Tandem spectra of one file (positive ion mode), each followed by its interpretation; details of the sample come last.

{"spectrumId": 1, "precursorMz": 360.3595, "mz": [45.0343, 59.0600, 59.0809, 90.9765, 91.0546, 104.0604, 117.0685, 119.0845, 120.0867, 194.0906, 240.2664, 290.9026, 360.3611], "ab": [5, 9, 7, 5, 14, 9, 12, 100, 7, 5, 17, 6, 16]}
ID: The ion is C25H46N+. Class: Benzene and substituted derivatives. A better scan would help confirm this. It comes off at 419 s.
Annotated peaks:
  360.3611 = precursor
  240.2664 = C16H34N+
  119.0845 = C9H11+
  117.0685 = C9H9+
  91.0546 = C7H7+

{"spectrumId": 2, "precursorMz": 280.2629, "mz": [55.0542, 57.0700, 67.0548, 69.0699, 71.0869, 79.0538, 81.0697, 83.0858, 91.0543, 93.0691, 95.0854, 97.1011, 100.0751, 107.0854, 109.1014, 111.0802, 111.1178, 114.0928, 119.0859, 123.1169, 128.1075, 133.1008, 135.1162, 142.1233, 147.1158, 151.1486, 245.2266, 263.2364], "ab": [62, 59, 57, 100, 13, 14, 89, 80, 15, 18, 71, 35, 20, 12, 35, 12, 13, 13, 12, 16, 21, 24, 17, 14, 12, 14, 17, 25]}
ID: A weak lead: FA 18:2 amide, C18H33NO, [M+H]+. It comes off at 627 s.
Annotated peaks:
  263.2364 = C18H31O+
  245.2266 = C18H29+
  151.1486 = C11H19+
  147.1158 = C11H15+
  142.1233 = C8H16NO+
  135.1162 = C10H15+
  133.1008 = C10H13+
  128.1075 = C7H14NO+
  123.1169 = C9H15+
  119.0859 = C9H11+
  111.1178 = C8H15+
  111.0802 = C7H11O+
  109.1014 = C8H13+
  107.0854 = C8H11+
  100.0751 = C5H10NO+
  97.1011 = C7H13+
  95.0854 = C7H11+
  93.0691 = C7H9+
  91.0543 = C7H7+
  83.0858 = C6H11+
  81.0697 = C6H9+
  79.0538 = C6H7+
  69.0699 = C5H9+
  67.0548 = C5H7+
  57.0700 = C4H9+
  55.0542 = C4H7+

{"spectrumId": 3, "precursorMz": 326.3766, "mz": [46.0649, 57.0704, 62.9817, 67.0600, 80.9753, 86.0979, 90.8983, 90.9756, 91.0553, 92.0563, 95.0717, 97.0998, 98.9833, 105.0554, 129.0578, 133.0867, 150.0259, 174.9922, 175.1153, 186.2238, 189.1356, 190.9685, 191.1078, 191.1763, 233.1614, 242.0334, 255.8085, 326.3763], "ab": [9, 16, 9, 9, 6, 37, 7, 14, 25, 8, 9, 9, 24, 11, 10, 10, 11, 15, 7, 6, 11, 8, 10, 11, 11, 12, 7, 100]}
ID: Tentative composition C22H48N+. It comes off at 406 s.

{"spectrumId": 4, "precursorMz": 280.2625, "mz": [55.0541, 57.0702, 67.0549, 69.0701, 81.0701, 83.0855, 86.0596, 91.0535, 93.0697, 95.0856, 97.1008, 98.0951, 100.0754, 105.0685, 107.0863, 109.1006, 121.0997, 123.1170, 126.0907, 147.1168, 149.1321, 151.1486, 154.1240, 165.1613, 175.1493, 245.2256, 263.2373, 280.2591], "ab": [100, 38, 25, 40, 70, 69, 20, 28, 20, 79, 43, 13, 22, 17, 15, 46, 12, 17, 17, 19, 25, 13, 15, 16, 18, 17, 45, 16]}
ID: A weak lead: FA 18:2 amide, C18H33NO, [M+H]+. It comes off at 624 s.
Annotated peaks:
  263.2373 = C18H31O+
  245.2256 = C18H29+
  151.1486 = C11H19+
  149.1321 = C11H17+
  147.1168 = C11H15+
  126.0907 = C7H12NO+
  123.1170 = C9H15+
  121.0997 = C9H13+
  109.1006 = C8H13+
  107.0863 = C8H11+
  105.0685 = C8H9+
  100.0754 = C5H10NO+
  98.0951 = C6H12N+
  97.1008 = C7H13+
  95.0856 = C7H11+
  93.0697 = C7H9+
  91.0535 = C7H7+
  86.0596 = C4H8NO+
  83.0855 = C6H11+
  81.0701 = C6H9+
  69.0701 = C5H9+
  67.0549 = C5H7+
  57.0702 = C4H9+
  55.0541 = C4H7+

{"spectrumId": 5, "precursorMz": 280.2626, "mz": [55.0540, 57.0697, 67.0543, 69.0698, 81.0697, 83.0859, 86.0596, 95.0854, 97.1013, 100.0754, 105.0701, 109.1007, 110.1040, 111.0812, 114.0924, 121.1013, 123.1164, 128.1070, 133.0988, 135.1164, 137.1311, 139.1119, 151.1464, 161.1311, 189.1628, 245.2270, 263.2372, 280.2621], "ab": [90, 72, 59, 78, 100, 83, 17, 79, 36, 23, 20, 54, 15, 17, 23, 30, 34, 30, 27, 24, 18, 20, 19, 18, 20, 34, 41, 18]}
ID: A weak lead: FA 18:2 amide, C18H33NO, [M+H]+. It comes off at 639 s.
Annotated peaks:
  280.2621 = precursor
  263.2372 = C18H31O+
  245.2270 = C18H29+
  139.1119 = C9H15O+
  137.1311 = C10H17+
  135.1164 = C10H15+
  128.1070 = C7H14NO+
  123.1164 = C9H15+
  121.1013 = C9H13+
  114.0924 = C6H12NO+
  111.0812 = C7H11O+
  109.1007 = C8H13+
  105.0701 = C8H9+
  100.0754 = C5H10NO+
  97.1013 = C7H13+
  95.0854 = C7H11+
  86.0596 = C4H8NO+
  83.0859 = C6H11+
  81.0697 = C6H9+
  69.0698 = C5H9+
  67.0543 = C5H7+
  57.0697 = C4H9+
  55.0540 = C4H7+

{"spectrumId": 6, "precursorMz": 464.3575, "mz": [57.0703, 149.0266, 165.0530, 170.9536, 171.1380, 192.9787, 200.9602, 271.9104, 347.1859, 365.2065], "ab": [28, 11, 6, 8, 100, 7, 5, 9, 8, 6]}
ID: Tentative composition C24H50NO7+. It comes off at 613 s.
Annotated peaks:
  171.1380 = C10H19O2+
  165.0530 = C9H9O3+
  57.0703 = C4H9+

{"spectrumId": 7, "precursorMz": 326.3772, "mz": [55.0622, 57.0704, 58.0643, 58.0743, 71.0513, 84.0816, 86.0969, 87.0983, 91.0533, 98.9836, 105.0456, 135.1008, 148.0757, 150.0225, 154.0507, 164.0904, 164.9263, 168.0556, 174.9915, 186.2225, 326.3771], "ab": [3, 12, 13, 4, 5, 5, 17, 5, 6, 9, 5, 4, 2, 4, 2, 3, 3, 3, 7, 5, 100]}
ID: Tentative composition C22H48N+. It comes off at 401 s.

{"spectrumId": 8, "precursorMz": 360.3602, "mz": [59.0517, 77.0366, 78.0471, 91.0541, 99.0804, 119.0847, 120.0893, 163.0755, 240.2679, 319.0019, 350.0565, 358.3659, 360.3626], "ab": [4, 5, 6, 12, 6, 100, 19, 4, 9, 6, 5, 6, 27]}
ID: [M]+ of C25H46N; a weak lead is (4-ethylphenyl)methyl-dimethyl-tetradecylazanium, CCCCCCCCCCCCCC[N+](C)(C)Cc1ccc(CC)cc1 or something close to it. Class: Benzene and substituted derivatives. A better scan would help confirm this. It comes off at 420 s.
Candidates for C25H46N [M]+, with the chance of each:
  (4-ethylphenyl)methyl-dimethyl-tetradecylazanium, CCCCCCCCCCCCCC[N+](C)(C)Cc1ccc(CC)cc1: 0.56
  none of these: 0.44
Annotated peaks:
  360.3626 = precursor
  240.2679 = C16H34N+
  119.0847 = C9H11+
  91.0541 = C7H7+

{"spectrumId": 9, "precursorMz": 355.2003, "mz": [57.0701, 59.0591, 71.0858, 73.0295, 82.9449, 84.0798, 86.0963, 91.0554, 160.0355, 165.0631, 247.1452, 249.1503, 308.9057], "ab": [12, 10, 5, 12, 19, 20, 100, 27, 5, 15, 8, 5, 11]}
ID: Tentative composition C21H27N2O3+. This spectrum alone may not be enough to confirm it. It comes off at 417 s.
Annotated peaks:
  247.1452 = C14H19N2O2+
  86.0963 = C5H12N+
  84.0798 = C5H10N+
  73.0295 = C3H5O2+
  71.0858 = C5H11+
  59.0591 = C2H7N2+
  57.0701 = C4H9+

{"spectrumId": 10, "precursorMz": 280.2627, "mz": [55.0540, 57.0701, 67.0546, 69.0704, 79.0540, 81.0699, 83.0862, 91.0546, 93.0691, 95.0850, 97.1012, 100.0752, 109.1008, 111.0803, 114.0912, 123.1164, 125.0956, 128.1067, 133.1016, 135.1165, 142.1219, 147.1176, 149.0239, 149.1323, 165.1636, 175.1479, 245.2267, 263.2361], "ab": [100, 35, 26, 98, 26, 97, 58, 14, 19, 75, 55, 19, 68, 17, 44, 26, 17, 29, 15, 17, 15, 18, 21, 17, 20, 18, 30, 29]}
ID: A weak lead: FA 18:2 amide, C18H33NO, [M+H]+. It comes off at 627 s.
Annotated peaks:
  263.2361 = C18H31O+
  245.2267 = C18H29+
  165.1636 = C12H21+
  149.1323 = C11H17+
  147.1176 = C11H15+
  142.1219 = C8H16NO+
  135.1165 = C10H15+
  133.1016 = C10H13+
  128.1067 = C7H14NO+
  125.0956 = C8H13O+
  123.1164 = C9H15+
  114.0912 = C6H12NO+
  111.0803 = C7H11O+
  109.1008 = C8H13+
  100.0752 = C5H10NO+
  97.1012 = C7H13+
  95.0850 = C7H11+
  93.0691 = C7H9+
  91.0546 = C7H7+
  83.0862 = C6H11+
  81.0699 = C6H9+
  79.0540 = C6H7+
  69.0704 = C5H9+
  67.0546 = C5H7+
  57.0701 = C4H9+
  55.0540 = C4H7+

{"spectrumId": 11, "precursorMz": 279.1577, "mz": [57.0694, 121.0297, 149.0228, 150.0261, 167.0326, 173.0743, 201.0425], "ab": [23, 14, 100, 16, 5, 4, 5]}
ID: [M+H]+ of C16H22O4; a weak lead is Dibutyl phthalate, CCCCOC(=O)c1ccccc1C(=O)OCCCC or something close to it. Class: Benzene and substituted derivatives. A better scan would help confirm this. It comes off at 397 s.
Candidates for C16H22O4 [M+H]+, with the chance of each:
  Dibutyl phthalate, CCCCOC(=O)c1ccccc1C(=O)OCCCC: 0.66
  Diisobutyl phthalate, CC(C)COC(=O)c1ccccc1C(=O)OCC(C)C: 0.08
  none of these: 0.26
Annotated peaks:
  167.0326 = C8H7O4+
  149.0228 = C8H5O3+
  57.0694 = C4H9+

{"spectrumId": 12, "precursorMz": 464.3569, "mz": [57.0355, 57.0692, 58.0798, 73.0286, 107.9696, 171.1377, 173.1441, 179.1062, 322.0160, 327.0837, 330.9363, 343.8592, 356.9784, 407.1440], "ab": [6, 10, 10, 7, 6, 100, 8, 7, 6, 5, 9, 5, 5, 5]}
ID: Tentatively Tetraethylene glycol di(2-ethylhexanoate), CCCCC(CC)C(=O)OCCOCCOCCOCCOC(=O)C(CC)CCCC (C24H46O7, [M+NH4]+). A better scan would help confirm this. It comes off at 620 s.
Candidates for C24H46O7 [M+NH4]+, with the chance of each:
  Tetraethylene glycol di(2-ethylhexanoate), CCCCC(CC)C(=O)OCCOCCOCCOCCOC(=O)C(CC)CCCC: 0.70
  none of these: 0.30
Annotated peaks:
  179.1062 = C11H15O2+
  171.1377 = C10H19O2+
  73.0286 = C3H5O2+
  57.0692 = C4H9+

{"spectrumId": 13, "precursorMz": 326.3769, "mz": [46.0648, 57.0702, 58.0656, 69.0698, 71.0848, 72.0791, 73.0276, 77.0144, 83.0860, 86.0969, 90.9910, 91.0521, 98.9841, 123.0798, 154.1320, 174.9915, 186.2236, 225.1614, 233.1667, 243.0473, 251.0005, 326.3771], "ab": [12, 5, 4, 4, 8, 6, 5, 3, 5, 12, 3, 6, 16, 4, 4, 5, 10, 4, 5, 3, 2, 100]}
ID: Tentative composition C22H48N+. It comes off at 402 s.

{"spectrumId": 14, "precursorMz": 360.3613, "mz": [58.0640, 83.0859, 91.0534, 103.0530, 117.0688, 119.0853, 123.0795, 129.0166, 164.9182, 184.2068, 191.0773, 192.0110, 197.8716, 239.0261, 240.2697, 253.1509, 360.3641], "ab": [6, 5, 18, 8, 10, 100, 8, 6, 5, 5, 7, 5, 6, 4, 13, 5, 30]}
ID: Likely formula C25H46N ([M]+, ion C25H46N+). Class: Benzene and substituted derivatives. It comes off at 418 s.
Candidates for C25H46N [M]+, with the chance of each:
  (4-ethylphenyl)methyl-dimethyl-tetradecylazanium, CCCCCCCCCCCCCC[N+](C)(C)Cc1ccc(CC)cc1: 0.52
  none of these: 0.48
Annotated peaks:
  360.3641 = precursor
  240.2697 = C16H34N+
  184.2068 = C12H26N+
  119.0853 = C9H11+
  117.0688 = C9H9+
  103.0530 = C8H7+
  91.0534 = C7H7+
  83.0859 = C6H11+
  58.0640 = C3H8N+

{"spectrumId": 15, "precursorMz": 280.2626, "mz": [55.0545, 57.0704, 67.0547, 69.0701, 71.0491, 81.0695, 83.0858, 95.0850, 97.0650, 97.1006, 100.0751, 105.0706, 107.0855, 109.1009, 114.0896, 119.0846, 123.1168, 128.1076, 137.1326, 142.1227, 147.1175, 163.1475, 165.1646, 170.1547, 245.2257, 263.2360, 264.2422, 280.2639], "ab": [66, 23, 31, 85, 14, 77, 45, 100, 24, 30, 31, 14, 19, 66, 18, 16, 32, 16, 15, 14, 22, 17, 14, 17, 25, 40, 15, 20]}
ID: A weak lead: FA 18:2 amide, C18H33NO, [M+H]+. It comes off at 626 s.
Annotated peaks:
  280.2639 = precursor
  263.2360 = C18H31O+
  245.2257 = C18H29+
  170.1547 = C10H20NO+
  165.1646 = C12H21+
  163.1475 = C12H19+
  147.1175 = C11H15+
  142.1227 = C8H16NO+
  137.1326 = C10H17+
  128.1076 = C7H14NO+
  123.1168 = C9H15+
  119.0846 = C9H11+
  109.1009 = C8H13+
  107.0855 = C8H11+
  105.0706 = C8H9+
  100.0751 = C5H10NO+
  97.1006 = C7H13+
  97.0650 = C6H9O+
  95.0850 = C7H11+
  83.0858 = C6H11+
  81.0695 = C6H9+
  71.0491 = C4H7O+
  69.0701 = C5H9+
  67.0547 = C5H7+
  57.0704 = C4H9+
  55.0545 = C4H7+

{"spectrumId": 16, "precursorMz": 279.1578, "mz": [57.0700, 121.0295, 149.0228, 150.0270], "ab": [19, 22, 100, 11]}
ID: Likely formula C16H22O4 ([M+H]+, ion C16H23O4+). It comes off at 398 s.
Candidates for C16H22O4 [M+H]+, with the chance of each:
  Dibutyl phthalate, CCCCOC(=O)c1ccccc1C(=O)OCCCC: 0.30
  Diisobutyl phthalate, CC(C)COC(=O)c1ccccc1C(=O)OCC(C)C: 0.09
  none of these: 0.61
Annotated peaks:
  149.0228 = C8H5O3+
  121.0295 = C7H5O2+
  57.0700 = C4H9+

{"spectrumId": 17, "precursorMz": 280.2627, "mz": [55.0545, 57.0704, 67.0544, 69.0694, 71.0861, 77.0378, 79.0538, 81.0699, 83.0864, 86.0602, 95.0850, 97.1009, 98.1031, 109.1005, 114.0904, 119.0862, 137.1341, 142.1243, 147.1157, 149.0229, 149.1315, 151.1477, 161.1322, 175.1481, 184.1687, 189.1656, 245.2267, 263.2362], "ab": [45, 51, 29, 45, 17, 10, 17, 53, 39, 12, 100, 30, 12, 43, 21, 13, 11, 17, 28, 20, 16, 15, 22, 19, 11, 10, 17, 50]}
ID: A weak lead: FA 18:2 amide, C18H33NO, [M+H]+. It comes off at 624 s.
Annotated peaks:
  263.2362 = C18H31O+
  245.2267 = C18H29+
  184.1687 = C11H22NO+
  151.1477 = C11H19+
  149.1315 = C11H17+
  147.1157 = C11H15+
  119.0862 = C9H11+
  114.0904 = C6H12NO+
  109.1005 = C8H13+
  97.1009 = C7H13+
  95.0850 = C7H11+
  86.0602 = C4H8NO+
  83.0864 = C6H11+
  81.0699 = C6H9+
  79.0538 = C6H7+
  77.0378 = C6H5+
  71.0861 = C5H11+
  69.0694 = C5H9+
  67.0544 = C5H7+
  57.0704 = C4H9+
  55.0545 = C4H7+

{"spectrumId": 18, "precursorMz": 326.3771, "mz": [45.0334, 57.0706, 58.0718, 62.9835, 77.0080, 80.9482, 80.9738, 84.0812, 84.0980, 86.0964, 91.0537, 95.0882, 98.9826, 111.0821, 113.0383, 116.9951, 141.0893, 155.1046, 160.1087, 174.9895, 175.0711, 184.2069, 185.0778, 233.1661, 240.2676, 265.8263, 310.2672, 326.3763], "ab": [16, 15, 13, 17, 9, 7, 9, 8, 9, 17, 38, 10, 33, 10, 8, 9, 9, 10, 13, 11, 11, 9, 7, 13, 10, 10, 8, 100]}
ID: Tentative composition C22H48N+. It comes off at 406 s.

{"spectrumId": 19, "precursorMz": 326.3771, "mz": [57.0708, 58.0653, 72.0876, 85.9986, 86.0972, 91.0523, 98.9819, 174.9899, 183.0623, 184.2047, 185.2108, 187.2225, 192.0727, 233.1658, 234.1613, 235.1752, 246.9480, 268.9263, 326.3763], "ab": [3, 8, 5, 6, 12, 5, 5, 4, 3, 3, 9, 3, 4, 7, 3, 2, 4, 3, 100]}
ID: Tentative composition C22H48N+. It comes off at 402 s.

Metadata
Organism or sample type: Nepenthes x ventrata
Acquired on: Bruker Daltonics maXis series
Sample metadata: extract: non-polar (MTBE); method: diluted 1:10 injection, positive mode; treatment: untreated (no prey); time: 72 h; material: pitcher tissue
Data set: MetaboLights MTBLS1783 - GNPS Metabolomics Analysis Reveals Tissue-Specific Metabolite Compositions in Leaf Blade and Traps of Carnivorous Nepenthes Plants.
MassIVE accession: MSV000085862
